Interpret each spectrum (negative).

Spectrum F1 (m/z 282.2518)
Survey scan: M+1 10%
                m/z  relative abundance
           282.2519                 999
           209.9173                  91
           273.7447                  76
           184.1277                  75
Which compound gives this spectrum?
Ion formula probably C18H33O2-. The selected precursor is its M+1 isotope peak. Retention 11.0 min. Collision energy 30.

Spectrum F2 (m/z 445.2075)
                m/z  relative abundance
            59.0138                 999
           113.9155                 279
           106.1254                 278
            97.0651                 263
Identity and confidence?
Ion formula probably C21H33O10-. The spectrum may be mixed. Retention 11.0 min. Collision energy 30.
Annotated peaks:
- m/z 59.0138 C2H3O2-
- m/z 97.0651 C6H9O-

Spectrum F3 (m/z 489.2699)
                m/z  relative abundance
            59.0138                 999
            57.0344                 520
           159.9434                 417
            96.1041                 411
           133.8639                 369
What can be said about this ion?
Ion formula probably C24H41O10-. Another ion of the same compound would help confirm this. The spectrum may be mixed. Retention 11.0 min. Collision energy 30.
Annotated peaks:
- m/z 57.0344 C3H5O-
- m/z 59.0138 C2H3O2-

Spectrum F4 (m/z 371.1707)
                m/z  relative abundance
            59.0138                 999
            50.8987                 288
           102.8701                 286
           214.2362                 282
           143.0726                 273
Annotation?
Ion formula probably C18H27O8-. The spectrum may be mixed. Retention 11.0 min. Collision energy 30.

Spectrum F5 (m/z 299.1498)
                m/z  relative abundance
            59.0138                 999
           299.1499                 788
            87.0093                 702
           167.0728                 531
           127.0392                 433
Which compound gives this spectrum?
Ion formula C15H23O6-; adduct and structure open. This scan alone may not settle the call. The spectrum may be mixed. Retention 11.0 min. Collision energy 30.
Annotated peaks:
- m/z 59.0138 C2H3O2-
- m/z 87.0093 C3H3O3-
- m/z 127.0392 C6H7O3-
- m/z 299.1499 C15H23O6- precursor

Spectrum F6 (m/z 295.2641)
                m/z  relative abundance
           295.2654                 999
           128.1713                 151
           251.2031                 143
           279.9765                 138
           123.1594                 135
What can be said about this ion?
Ion formula C19H35O2-; adduct and structure open. Possibly formed in the source. The spectrum may be mixed. Retention 11.0 min. Collision energy 30.

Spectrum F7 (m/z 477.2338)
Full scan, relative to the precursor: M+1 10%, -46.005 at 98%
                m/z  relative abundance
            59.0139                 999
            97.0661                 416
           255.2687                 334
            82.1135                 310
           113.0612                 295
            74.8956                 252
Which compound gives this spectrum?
Ion formula C22H37O11-; adduct and structure open. This scan alone may not settle the call. Retention 11.0 min. Collision energy 30.
Annotated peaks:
- m/z 59.0139 C2H3O2-
- m/z 97.0661 C6H9O-
- m/z 113.0612 C6H9O2-

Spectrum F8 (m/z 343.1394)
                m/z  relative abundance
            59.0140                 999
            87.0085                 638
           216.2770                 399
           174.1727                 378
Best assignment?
Ion formula probably C16H23O8-. The spectrum may be mixed. Retention 11.0 min. Collision energy 30.
Annotated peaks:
- m/z 59.0140 C2H3O2-
- m/z 87.0085 C3H3O3-

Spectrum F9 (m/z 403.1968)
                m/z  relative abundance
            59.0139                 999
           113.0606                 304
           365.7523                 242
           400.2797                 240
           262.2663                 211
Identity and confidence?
Ion formula probably C19H31O9-. The spectrum may be mixed. Retention 11.0 min. Collision energy 30.
Annotated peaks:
- m/z 59.0139 C2H3O2-
- m/z 113.0606 C6H9O2-

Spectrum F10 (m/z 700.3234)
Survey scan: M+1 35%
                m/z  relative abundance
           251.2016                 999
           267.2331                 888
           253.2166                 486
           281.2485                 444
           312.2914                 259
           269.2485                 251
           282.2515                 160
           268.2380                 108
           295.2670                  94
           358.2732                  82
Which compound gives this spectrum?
Not annotated. Retention 11.0 min. Collision energy 30.

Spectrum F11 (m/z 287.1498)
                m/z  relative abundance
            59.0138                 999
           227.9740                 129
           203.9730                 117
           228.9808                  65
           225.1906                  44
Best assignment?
Ion formula probably C14H23O6-. The spectrum may be mixed. Retention 11.0 min. Collision energy 30.
Annotated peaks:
- m/z 59.0138 C2H3O2-

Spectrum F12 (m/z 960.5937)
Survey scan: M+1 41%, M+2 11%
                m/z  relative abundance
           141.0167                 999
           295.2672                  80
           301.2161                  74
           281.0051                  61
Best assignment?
Ion formula probably C51H88NNaO12P-. Another ion of the same compound would help confirm this. Retention 11.0 min. Collision energy 30.
Annotated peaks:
- m/z 141.0167 C4H6NaO4-
- m/z 281.0051 C6H11NaO9P-

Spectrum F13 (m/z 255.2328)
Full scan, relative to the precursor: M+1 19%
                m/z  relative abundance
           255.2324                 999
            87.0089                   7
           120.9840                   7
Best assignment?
Ion formula probably C16H31O2-. This scan alone may not settle the call. Retention 11.0 min. Collision energy 30.

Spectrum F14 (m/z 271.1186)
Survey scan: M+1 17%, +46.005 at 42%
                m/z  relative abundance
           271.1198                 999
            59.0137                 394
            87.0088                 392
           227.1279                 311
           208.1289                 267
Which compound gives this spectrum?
Ion formula probably C13H19O6-. Retention 11.0 min. Collision energy 30.
Candidates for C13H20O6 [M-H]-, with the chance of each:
- Asperitaconic acid B, C=C(C(=O)O)C(CCCCCCOC(C)=O)C(=O)O 0.10
- 6-Acetoxy-piliformic-acid, CC(=O)OCCCCCC=C(C(=O)O)C(C)C(=O)O 0.04
- not listed 0.86
Annotated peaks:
- m/z 59.0137 C2H3O2-
- m/z 87.0088 C3H3O3-
- m/z 227.1279 C12H19O4-
- m/z 271.1198 C13H19O6- precursor

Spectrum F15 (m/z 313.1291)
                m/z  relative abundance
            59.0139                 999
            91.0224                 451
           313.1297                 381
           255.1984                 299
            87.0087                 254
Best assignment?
Ion formula probably C15H21O7-. This scan alone may not settle the call. The spectrum may be mixed. Retention 11.0 min. Collision energy 30.
Annotated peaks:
- m/z 59.0139 C2H3O2-
- m/z 87.0087 C3H3O3-
- m/z 313.1297 C15H21O7- precursor

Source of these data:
Organism: Caenorhabditis elegans
MS platform: Thermo Orbitrap ID-X Tribrid
Preparation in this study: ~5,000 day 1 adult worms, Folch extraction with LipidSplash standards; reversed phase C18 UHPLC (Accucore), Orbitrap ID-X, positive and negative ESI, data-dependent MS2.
Medium: NGM plates with OP50, 51 mM NaCl
Material: whole worms (day 1 adults)
Genotype: wild type
Time: day 1 adult
Method: negative mode lipidomics, C18
Data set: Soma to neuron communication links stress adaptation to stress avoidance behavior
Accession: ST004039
